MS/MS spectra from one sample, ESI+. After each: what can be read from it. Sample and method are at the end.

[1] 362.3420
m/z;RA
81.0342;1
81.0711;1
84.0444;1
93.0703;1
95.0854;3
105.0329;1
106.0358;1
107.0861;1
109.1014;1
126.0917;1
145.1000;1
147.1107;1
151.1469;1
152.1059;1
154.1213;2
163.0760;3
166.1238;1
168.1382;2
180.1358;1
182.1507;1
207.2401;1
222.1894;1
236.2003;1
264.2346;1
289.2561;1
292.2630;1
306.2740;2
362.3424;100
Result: Fragment formulas: 168.1382 C10H18NO+, 109.1014 C8H13+, 95.0854 C7H11+. Ion formula probably C24H44NO+. RT 8.2 min.

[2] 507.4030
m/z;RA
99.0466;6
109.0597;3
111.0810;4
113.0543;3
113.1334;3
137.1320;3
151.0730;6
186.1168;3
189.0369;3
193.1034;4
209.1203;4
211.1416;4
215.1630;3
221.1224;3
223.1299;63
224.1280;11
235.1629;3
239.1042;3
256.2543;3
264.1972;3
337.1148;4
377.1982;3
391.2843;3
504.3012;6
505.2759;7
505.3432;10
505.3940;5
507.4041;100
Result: Likely formula C29H56O5 ([M+Na]+, ion C29H56NaO5+). A better scan would help confirm this. (p = 0.76). RT 8.4 min.

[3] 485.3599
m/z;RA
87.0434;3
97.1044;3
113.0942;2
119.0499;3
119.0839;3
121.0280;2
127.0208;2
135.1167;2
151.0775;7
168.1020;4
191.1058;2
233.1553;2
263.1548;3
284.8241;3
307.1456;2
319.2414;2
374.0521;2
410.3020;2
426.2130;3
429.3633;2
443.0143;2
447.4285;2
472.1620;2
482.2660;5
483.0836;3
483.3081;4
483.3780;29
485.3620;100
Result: Ion formula probably C29H50NaO4+. This ion alone may not settle the call. RT 8.5 min.

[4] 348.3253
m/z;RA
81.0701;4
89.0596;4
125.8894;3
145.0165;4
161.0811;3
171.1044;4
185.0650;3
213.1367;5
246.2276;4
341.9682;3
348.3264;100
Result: Ion formula probably C23H42NO+. A better scan would help confirm this. RT 8.5 min.

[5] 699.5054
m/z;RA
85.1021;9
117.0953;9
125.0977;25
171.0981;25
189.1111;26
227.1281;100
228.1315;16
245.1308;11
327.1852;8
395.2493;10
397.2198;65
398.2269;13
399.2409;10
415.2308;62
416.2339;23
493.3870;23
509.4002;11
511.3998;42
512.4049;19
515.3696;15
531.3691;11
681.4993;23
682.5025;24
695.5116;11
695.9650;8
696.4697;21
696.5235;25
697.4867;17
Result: Ion formula probably C39H71O10+. A better scan would help confirm this. RT 8.5 min.

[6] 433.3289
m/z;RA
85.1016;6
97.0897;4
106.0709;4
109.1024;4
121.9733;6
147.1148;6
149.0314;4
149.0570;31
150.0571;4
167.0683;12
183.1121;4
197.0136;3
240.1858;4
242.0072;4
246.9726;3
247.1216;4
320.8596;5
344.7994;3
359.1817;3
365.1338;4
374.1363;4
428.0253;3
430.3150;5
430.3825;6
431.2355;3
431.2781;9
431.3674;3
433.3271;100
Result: Fragments with one fitting formula: 109.1024 C8H13+, 85.1016 C6H13+. RT 8.6 min.

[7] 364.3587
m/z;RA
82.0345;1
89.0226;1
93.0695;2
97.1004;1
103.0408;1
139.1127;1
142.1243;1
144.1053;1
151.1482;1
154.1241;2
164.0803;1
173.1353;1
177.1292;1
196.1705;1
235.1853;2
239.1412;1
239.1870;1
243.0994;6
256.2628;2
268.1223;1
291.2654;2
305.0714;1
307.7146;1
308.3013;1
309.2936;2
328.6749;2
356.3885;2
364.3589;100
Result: Ion formula probably C24H46NO+. A better scan would help confirm this. RT 8.6 min.

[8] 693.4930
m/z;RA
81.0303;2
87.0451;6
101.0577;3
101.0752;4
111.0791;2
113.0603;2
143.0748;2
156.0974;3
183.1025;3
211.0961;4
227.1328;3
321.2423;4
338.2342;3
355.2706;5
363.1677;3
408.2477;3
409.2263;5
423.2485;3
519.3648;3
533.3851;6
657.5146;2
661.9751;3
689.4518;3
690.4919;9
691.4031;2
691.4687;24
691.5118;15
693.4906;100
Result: Fragments with one fitting formula: 113.0603 C6H9O2+, 87.0451 C4H7O2+. RT 8.6 min.

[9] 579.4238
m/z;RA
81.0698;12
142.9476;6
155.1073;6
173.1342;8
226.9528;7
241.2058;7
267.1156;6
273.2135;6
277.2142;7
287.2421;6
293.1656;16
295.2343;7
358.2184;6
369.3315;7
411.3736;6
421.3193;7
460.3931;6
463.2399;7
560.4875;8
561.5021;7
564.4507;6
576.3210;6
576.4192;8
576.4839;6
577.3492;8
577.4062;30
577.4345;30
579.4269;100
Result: Fragments with one fitting formula: 155.1073 C9H15O2+, 81.0698 C6H9+. RT 8.7 min.

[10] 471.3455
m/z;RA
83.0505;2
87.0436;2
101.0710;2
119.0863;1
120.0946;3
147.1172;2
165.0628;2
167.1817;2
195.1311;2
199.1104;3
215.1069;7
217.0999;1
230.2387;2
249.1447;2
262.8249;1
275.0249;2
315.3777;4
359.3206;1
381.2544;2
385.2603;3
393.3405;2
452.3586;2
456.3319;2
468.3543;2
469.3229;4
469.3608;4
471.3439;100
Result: Fragments with one fitting formula: 147.1172 C11H15+, 119.0863 C9H11+, 101.0710 C4H9N2O+, 87.0436 C4H7O2+. RT 8.7 min.

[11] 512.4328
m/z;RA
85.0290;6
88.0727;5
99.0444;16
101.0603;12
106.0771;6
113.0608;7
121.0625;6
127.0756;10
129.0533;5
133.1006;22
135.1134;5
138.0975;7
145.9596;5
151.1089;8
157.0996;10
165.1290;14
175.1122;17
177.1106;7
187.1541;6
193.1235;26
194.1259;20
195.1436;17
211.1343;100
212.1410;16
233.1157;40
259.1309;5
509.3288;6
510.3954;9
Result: Ion formula probably C30H58NO5+. This ion alone may not settle the call. (p = 0.58). RT 8.8 min.

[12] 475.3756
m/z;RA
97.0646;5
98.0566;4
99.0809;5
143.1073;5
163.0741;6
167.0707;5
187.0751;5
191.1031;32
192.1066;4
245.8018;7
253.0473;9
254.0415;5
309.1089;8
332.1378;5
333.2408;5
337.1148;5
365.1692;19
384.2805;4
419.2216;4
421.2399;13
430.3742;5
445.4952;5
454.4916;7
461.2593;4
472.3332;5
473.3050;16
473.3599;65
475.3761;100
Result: Formula candidates: C25H51N2O6+ (42% of fragment height). Fragments with one fitting formula: 143.1073 C8H15O2+, 99.0809 C6H11O+. RT 8.8 min.

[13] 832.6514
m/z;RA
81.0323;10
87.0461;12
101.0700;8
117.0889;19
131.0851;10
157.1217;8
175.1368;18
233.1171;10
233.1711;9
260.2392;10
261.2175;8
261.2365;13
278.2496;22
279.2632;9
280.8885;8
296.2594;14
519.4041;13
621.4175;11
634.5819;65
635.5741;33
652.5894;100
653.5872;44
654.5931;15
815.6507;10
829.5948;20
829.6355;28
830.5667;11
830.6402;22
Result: Fragments: 653.5872 C44H77O3+, 652.5894 C40H78NO5+, 635.5741 C44H75O2+, 634.5819 C40H76NO4+. Ion formula probably C46H90NO11+. (p = 0.59). RT 8.8 min.

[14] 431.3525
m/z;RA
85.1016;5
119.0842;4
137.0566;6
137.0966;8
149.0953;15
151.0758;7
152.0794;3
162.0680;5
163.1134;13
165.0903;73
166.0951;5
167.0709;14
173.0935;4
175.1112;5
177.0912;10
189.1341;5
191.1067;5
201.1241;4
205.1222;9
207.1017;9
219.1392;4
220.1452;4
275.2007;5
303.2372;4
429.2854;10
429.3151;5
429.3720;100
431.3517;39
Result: Ion formula probably C28H47O3+. A better scan would help confirm this. RT 9.2 min.

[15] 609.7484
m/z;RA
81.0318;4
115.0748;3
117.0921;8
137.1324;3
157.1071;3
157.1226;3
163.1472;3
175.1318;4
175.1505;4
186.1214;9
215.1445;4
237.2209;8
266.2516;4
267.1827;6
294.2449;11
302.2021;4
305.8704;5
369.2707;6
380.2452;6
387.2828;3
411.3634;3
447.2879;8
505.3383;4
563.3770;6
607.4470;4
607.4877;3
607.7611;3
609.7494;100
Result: Fragments with one fitting formula: 137.1324 C10H17+, 117.0921 C6H13O2+. RT 9.3 min.

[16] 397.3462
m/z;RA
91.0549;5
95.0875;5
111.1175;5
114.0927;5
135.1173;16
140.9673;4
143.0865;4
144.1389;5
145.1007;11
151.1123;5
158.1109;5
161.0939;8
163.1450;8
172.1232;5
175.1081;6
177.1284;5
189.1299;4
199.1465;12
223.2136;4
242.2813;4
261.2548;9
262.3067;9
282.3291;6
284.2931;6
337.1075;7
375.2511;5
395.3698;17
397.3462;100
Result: Ion formula probably C28H45O+. RT 9.4 min.

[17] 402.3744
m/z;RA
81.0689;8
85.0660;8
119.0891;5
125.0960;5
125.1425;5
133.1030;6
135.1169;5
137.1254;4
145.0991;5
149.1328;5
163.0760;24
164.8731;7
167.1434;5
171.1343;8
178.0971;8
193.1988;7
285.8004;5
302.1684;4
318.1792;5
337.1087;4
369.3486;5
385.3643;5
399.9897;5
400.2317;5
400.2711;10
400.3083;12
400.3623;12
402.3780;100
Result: Fragments with one fitting formula: 149.1328 C11H17+, 135.1169 C10H15+. RT 9.4 min.

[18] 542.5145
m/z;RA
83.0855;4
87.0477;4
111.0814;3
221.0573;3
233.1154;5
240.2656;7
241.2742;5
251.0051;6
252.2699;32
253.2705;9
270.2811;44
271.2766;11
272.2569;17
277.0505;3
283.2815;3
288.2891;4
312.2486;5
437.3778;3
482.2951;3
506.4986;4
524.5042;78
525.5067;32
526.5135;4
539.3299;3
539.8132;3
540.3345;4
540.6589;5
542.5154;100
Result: A weak lead: Cer 33:0;O3, C33H67NO4, [M+H]+. A better scan would help confirm this. (p = 0.69). RT 9.4 min.

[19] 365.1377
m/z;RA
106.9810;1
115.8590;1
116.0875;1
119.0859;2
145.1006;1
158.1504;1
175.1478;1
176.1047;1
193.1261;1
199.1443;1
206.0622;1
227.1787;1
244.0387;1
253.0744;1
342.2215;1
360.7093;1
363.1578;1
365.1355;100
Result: Ion formula probably C20H22NaO5+. A better scan would help confirm this. RT 9.4 min.

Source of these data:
Species: Homo sapiens
Mass spectrometer: maXis
Run details: material: feces
Project: Danone fermentation study
Keywords: fecal, fermentation, fermented foods
